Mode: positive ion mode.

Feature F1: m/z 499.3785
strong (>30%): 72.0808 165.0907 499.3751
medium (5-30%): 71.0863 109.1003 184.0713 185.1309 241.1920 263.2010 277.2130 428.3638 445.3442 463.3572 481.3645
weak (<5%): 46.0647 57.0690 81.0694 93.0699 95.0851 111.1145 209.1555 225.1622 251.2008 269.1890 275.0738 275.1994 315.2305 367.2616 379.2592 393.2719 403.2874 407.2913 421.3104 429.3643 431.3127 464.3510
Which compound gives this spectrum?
Composition C32H51O4+; not identified further.
Assigned peaks: 57.0690 C4H9+; 71.0863 C5H11+; 81.0694 C6H9+; 93.0699 C7H9+; 95.0851 C7H11+; 109.1003 C8H13+; 165.0907 C10H13O2+; 225.1622 C17H21+; 251.2008 C16H27O2+; 263.2010 C17H27O2+; 269.1890 C19H25O+; 275.1994 C18H27O2+; 315.2305 C21H31O2+; 367.2616 C25H35O2+; 421.3104 C29H41O2+ (loss of C3H10O2); 428.3638 C29H48O2+•; 431.3127 C27H43O4+ (loss of C5H8); 445.3442 C32H45O+ (loss of 3 H2O); 463.3572 C32H47O2+ (loss of 2 H2O); 481.3645 C32H49O3+ (loss of H2O); 499.3751 C32H51O4+ precursor

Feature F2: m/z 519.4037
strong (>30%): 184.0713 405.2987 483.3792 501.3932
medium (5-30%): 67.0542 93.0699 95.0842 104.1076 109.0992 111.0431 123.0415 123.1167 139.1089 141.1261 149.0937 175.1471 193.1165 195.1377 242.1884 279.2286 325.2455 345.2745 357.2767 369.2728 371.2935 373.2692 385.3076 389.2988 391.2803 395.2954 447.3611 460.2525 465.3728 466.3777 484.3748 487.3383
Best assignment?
Neutral losses: H2O to 501.3932, 3 H2O to 465.3728. Low-mass fragments fit 123.1167 C9H15+, 93.0699 C7H9+, 67.0542 C5H7+.

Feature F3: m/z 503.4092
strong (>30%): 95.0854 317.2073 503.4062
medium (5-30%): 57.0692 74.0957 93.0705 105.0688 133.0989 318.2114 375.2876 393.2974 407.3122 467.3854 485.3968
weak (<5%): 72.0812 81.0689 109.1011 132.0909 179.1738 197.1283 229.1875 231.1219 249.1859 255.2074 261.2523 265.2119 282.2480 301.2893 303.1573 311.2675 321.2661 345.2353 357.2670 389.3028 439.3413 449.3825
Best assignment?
Best ion formula, uncertain: C32H55O4+.
Assigned peaks: 57.0692 C4H9+; 81.0689 C6H9+; 93.0705 C7H9+; 95.0854 C7H11+; 105.0688 C8H9+; 109.1011 C8H13+; 301.2893 C22H37+; 375.2876 C24H39O3+; 393.2974 C24H41O4+; 467.3854 C32H51O2+ (loss of 2 H2O); 485.3968 C32H53O3+ (loss of H2O); 503.4062 C32H55O4+ precursor

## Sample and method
Organism: Homo sapiens
Mass spectrometer: 6545 Q-TOF LC/MS
Data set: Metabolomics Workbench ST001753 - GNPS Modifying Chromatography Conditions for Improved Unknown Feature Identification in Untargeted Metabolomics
Tags: GNPS
